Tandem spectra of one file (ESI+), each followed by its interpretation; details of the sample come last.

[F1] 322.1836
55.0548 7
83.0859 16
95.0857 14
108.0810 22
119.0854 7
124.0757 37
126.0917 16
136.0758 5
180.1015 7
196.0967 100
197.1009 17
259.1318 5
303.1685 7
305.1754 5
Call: Small ions: 136.0758 C8H10NO+, 126.0917 C7H12NO+, 124.0757 C7H10NO+, 119.0854 C9H11+, 108.0810 C7H10N+, 95.0857 C7H11+, 83.0859 C6H11+, 55.0548 C4H7+. Formula: undetermined. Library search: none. tR 192 s.

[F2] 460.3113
70.0656 17
72.0811 15
86.0965 51
89.0597 100 C4H9O2+
106.0504 4
133.0858 90 C6H13O3+
140.0682 6
177.1124 29 C8H17O4+
215.1375 5
217.0820 9
243.1339 5
299.0250 5
415.2555 36 C18H39O10+ loss of C2H7N
460.3093 6 precursor
Call: Best ion formula, uncertain: C20H46NO10+. Likely class: Organooxygen compounds. tR 159 s.

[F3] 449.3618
59.0608 45
81.0700 12 C6H9+
95.0855 13 C7H11+
109.1012 7 C8H13+
123.1167 7 C9H15+
124.0757 18
135.0804 49 C9H11O+
159.1167 6 C12H15+
161.0959 23 C11H13O+
175.1117 100 C12H15O+
189.1273 42 C13H17O+
309.2581 14
355.2617 6
373.2768 6
Call: Best ion formula, uncertain: C28H49O4+. tR 324 s.

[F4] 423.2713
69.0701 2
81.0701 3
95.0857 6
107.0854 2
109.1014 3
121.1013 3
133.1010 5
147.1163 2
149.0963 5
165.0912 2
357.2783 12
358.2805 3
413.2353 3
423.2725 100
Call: Small ions: 149.0963 C10H13O+, 147.1163 C11H15+, 133.1010 C10H13+, 121.1013 C9H13+, 109.1014 C8H13+, 107.0854 C8H11+, 95.0857 C7H11+, 81.0701 C6H9+, 69.0701 C5H9+. Formula: undetermined. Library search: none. tR 323 s.

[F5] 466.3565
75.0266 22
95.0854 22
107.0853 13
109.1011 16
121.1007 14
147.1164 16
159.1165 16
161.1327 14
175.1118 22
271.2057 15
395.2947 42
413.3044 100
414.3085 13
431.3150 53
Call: Small ions: 161.1327 C12H17+, 159.1165 C12H15+, 147.1164 C11H15+, 121.1007 C9H13+, 109.1011 C8H13+, 107.0853 C8H11+, 95.0854 C7H11+. Formula: undetermined. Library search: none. tR 322 s.

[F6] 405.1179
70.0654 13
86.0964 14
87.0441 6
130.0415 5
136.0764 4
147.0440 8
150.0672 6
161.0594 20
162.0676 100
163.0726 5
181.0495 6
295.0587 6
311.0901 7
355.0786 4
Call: Small ions: 87.0441 C4H7O2+, 86.0964 C5H12N+, 70.0654 C4H8N+. Formula: undetermined. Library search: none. tR 142 s.

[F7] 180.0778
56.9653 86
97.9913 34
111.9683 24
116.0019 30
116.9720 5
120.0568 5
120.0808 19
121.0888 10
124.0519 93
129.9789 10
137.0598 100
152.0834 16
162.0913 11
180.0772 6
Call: Mass differences fit CO to 152.0834. Formula: undetermined. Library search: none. tR 237 s.

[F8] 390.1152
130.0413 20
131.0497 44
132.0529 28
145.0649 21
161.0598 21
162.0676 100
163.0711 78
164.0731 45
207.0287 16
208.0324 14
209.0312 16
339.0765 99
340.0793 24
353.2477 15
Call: Formula: undetermined. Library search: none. tR 236 s.

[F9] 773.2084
131.0493 11 C9H7O+
132.0571 4
137.0593 5 C8H9O2+
161.0601 3
162.0677 4
207.0289 15 C10H7O5+
209.0448 4
233.0446 3
263.0547 4 C13H11O6+
387.1070 100 C20H19O8+
388.1124 10
417.1216 4
537.7722 3
731.0958 3
Call: [2M+H]+ of C20H18O8; a weak lead is Cleomiscosin A, COc1cc(C2Oc3c(OC)cc4ccc(=O)oc4c3OC2CO)ccc1O or something close to it. This ion alone may not settle the call. tR 233 s.

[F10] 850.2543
132.0567 7
160.0519 10 C10H8O2+•
161.0598 33 C10H9O2+
180.0778 7
191.0699 9 C11H11O3+
192.0778 38 C11H12O3+•
193.0844 7
207.0289 7 C10H7O5+
367.0815 60 C20H15O7+
368.0838 7
387.1075 11 C20H19O8+
399.1063 8 C21H19O8+
417.1179 100 C21H21O9+
418.1233 14
Call: [2M+NH4]+ of C21H20O9; a weak lead is Cleomiscosin C, COc1cc(C2Oc3c(OC)cc4ccc(=O)oc4c3OC2CO)cc(OC)c1O or something close to it. Likely class: Coumarinolignans. This ion alone may not settle the call. tR 235 s.

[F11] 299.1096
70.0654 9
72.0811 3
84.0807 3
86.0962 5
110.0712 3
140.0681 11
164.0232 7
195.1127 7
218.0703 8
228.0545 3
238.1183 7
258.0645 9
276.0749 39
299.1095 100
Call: Small ions: 110.0712 C5H8N3+, 86.0962 C5H12N+, 84.0807 C5H10N+, 72.0811 C4H10N+, 70.0654 C4H8N+. Possible markers: 70.0654 (proline immonium). Formula: undetermined. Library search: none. tR 33 s.

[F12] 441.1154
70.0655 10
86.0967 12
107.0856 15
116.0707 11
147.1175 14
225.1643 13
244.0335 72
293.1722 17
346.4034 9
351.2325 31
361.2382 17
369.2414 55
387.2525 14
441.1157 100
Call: Small ions: 147.1175 C11H15+, 116.0707 C5H10NO2+, 107.0856 C8H11+, 86.0967 C5H12N+, 70.0655 C4H8N+. Possible markers: 86.0967 (leucine or isoleucine immonium). Formula: undetermined. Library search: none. tR 211 s.

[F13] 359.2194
95.0853 3 C7H11+
105.0698 2 C8H9+
109.1007 3 C8H13+
135.1170 2 C10H15+
255.2098 2 C19H27+
273.2214 9 C19H29O+ loss of CH3NaO3
301.2155 3 C20H29O2+ loss of H3NaO2
319.2274 8 C20H31O3+ loss of HNaO
323.1982 22
324.2013 2
335.1870 3
341.2103 22 C20H30NaO3+ loss of H2O
341.2469 3
359.2194 100 precursor
Call: Likely Prostaglandin A1, CCCCCC(O)C=CC1C=CC(=O)C1CCCCCCC(=O)O (C20H32O4, [M+Na]+). tR 304 s.
Possible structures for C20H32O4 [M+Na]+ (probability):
  Prostaglandin A1, CCCCCC(O)C=CC1C=CC(=O)C1CCCCCCC(=O)O (0.76)
  CC(C)=CCCC(=CCCC(C)=CCCC(=CCO)CO)C(=O)O (0.04)
  other (0.20)

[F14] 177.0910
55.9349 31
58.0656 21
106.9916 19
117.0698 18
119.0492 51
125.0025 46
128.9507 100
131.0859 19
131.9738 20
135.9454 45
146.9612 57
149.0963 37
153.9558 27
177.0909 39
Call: Best ion formula, uncertain: C11H13O2+. This ion alone may not settle the call. Much of the strong signal is not assigned to this ion. tR 157 s.

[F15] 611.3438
122.0712 31 C6H8N3+
180.1017 14 C10H14NO2+
231.0115 8
301.1540 29 C17H21N2O3+
303.1674 9
343.1627 47
344.1737 93 C19H24N2O4+•
390.7559 7
432.7587 8
467.2346 8 C30H31N2O3+
468.2507 100
566.4532 8
593.3332 51 C33H45N4O6+ loss of H2O
611.3411 16 precursor
Call: C33H47N4O7+; most likely C33H46N4O7 as [M+H]+. No structure assigned. tR 223 s.

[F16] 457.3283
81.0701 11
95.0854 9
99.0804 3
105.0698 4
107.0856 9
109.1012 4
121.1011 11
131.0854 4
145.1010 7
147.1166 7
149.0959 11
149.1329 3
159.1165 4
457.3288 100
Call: Small ions: 159.1165 C12H15+, 149.1329 C11H17+, 149.0959 C10H13O+, 147.1166 C11H15+, 145.1010 C11H13+, 131.0854 C10H11+, 121.1011 C9H13+, 109.1012 C8H13+, 107.0856 C8H11+, 105.0698 C8H9+, 99.0804 C6H11O+, 95.0854 C7H11+, 81.0701 C6H9+. Formula candidates: C24H45N2O6+ 0.29; C27H46NaO4+ 0.09. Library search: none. tR 269 s.

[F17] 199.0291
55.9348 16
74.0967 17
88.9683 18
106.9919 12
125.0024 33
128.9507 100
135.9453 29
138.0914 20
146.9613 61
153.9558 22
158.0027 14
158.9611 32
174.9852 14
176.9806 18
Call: Reads as inorganic or metal-containing ion. tR 40 s.

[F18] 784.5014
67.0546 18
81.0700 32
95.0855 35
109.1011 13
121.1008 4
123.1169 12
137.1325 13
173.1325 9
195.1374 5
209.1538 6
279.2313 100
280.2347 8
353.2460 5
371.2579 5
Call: Small ions: 173.1325 C13H17+, 137.1325 C10H17+, 123.1169 C9H15+, 109.1011 C8H13+, 95.0855 C7H11+, 81.0700 C6H9+, 67.0546 C5H7+. Formula: undetermined. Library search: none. tR 290 s.

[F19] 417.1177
132.0569 15 C9H8O+•
161.0597 38 C10H9O2+
167.0702 20 C9H11O3+
180.0784 19 C10H12O3+•
192.0780 32 C11H12O3+•
195.0992 25
207.0288 27 C10H7O5+
301.2124 30
317.2084 32
319.2241 100
335.2186 23
367.0816 21 C20H15O7+ loss of CH6O2
387.1074 14 C20H19O8+ loss of CH2O
417.1173 59 precursor
Call: Composition C21H21O9+; not identified further. tR 224 s.

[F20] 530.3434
74.0967 3
140.0681 100 C5H11NNaO2+
391.1780 2
411.1968 13
412.2005 7
429.2083 11
430.2113 7
447.2181 19
448.2219 11
530.3510 8 precursor
Call: [M+Na]+ of C29H49NO6; a weak lead is Val-CA, CC(C)C(NC(=O)CCC(C)C1CCC2C3C(O)CC4CC(O)CCC4(C)C3CC(O)C12C)C(=O)O or something close to it. Likely class: Steroids and steroid derivatives. tR 317 s.

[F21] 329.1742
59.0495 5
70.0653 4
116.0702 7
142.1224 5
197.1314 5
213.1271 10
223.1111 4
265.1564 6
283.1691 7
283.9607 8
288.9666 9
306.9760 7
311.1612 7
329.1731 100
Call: Mass differences fit CH2O2 to 283.1691, C5H8O4 to 197.1314. Small ions: 116.0702 C5H10NO2+, 70.0653 C4H8N+, 59.0495 C3H7O+. Possible markers: 70.0653 (proline immonium). Formula: undetermined. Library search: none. tR 205 s.

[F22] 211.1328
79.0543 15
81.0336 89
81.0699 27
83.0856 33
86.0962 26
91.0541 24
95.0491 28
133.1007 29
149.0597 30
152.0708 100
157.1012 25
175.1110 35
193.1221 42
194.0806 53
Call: Mass differences fit H2O to 193.1221, 2 H2O to 175.1110, 3 H2O to 157.1012. Small ions: 152.0708 C8H10NO2+, 133.1007 C10H13+, 95.0491 C6H7O+, 91.0541 C7H7+, 86.0962 C5H12N+, 83.0856 C6H11+, 81.0699 C6H9+, 81.0336 C5H5O+, 79.0543 C6H7+. Possible markers: 91.0541 (benzyl or tropylium), 86.0962 (leucine or isoleucine immonium). Formula: undetermined. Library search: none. tR 134 s.

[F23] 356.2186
70.0653 9 C4H8N+
72.0810 29 C4H10N+
73.0286 19 C3H5O2+
80.0545 18
86.0965 9 C5H12N+
87.0439 12 C4H7O2+
89.0597 100
102.0676 17
116.0706 34 C5H10NO2+
124.0747 6 C7H10NO+
133.0859 58
143.0938 5
177.1125 23
311.1354 39
Call: C17H30N3O5+; most likely C17H29N3O5 as [M+H]+. No structure assigned. Likely class: Carboxylic acids and derivatives. This scan alone may not settle the call. tR 191 s.

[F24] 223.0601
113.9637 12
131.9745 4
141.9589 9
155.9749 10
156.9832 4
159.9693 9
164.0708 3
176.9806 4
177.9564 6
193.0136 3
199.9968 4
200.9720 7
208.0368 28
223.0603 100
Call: Best ion formula, uncertain: C11H11O5+. tR 204 s.

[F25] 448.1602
81.0702 7 C6H9+
95.0857 5 C7H11+
132.0569 16 C9H8O+•
133.0654 5 C9H9O+
160.0520 13 C10H8O2+•
161.0599 44 C10H9O2+
191.0700 6 C11H11O3+
192.0781 100 C11H12O3+•
193.0133 31 C9H5O5+
193.0852 22 C11H13O3+
308.1141 22 C15H18NO6+
353.0657 86 C19H13O7+ loss of C3H13NO2
385.0922 39 C20H17O8+ loss of C2H9NO
403.1019 36 C20H19O9+ loss of C2H7N
Call: Best ion formula, uncertain: C22H26NO9+. tR 205 s.

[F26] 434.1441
131.0491 13 C9H7O+
132.0570 32 C9H8O+•
133.0650 9 C9H9O+
160.0518 24 C10H8O2+•
161.0597 74 C10H9O2+
180.0779 10 C10H12O3+•
191.0701 15 C11H11O3+
192.0779 71 C11H12O3+•
193.0848 9
207.0287 20 C10H7O5+
367.0812 100 C20H15O7+ loss of CH9NO2
368.0845 11
399.1073 14 C21H19O8+ loss of H2O + NH3
417.1179 48 C21H21O9+ loss of NH3
Call: [M+NH4]+ of C21H20O9; a weak lead is Cleomiscosin C, COc1cc(C2Oc3c(OC)cc4ccc(=O)oc4c3OC2CO)cc(OC)c1O or something close to it. Likely class: Coumarinolignans. tR 233 s.
Possible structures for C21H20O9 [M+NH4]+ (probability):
  Cleomiscosin C, COc1cc(C2Oc3c(OC)cc4ccc(=O)oc4c3OC2CO)cc(OC)c1O (0.12)
  other (0.88)

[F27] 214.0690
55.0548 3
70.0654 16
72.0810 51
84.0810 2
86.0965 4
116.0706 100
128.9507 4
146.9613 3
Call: Small ions: 116.0706 C5H10NO2+, 72.0810 C4H10N+, 70.0654 C4H8N+. Possible markers: 70.0654 (proline immonium). Formula: undetermined. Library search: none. tR 29 s.

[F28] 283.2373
69.0702 5 C5H9+
81.0700 5 C6H9+
84.0809 21 C5H10N+
95.0852 5 C7H11+
113.9636 13
129.1022 100 C6H13N2O+
204.0875 5
213.0923 7
221.0900 6
222.0974 10
230.0950 7
231.1025 15
240.1088 6
252.1244 6
Call: Composition C16H31N2O2+; not identified further. Likely class: Carboxylic acids and derivatives. tR 329 s.
Possible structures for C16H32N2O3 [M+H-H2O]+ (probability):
  Lys-C10:0, CCCCCCCCCC(=O)NC(CCCCN)C(=O)O (0.20)
  C10:0 N-Acyl Lysine, CCCCCCCCCC(=O)NCCCCC(N)C(=O)O (0.08)
  other (0.72)

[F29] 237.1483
56.9653 19
69.0702 59 C5H9+
81.0699 25 C6H9+
93.0699 17 C7H9+
95.0854 17 C7H11+
107.0490 30 C7H7O+
107.0855 14 C8H11+
109.1010 13 C8H13+
139.0394 20 C7H7O3+ loss of C7H14
177.1271 59 C12H17O+ loss of C2H4O2
187.0877 30
191.1436 29 C13H19O+ loss of CH2O2
196.0931 100
237.1482 33 precursor
Call: Composition C14H21O3+; not identified further. tR 213 s.

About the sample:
Organism: Mus musculus
Instrument: Q Exactive
Study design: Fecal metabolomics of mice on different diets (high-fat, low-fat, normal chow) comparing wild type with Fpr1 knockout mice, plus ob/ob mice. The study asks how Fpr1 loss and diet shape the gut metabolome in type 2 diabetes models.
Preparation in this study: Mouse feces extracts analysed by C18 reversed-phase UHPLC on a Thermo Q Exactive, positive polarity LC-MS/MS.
Material: feces
Genotype: wild type
Medium: high-fat diet
Study: SEED - Fpr1
Accession: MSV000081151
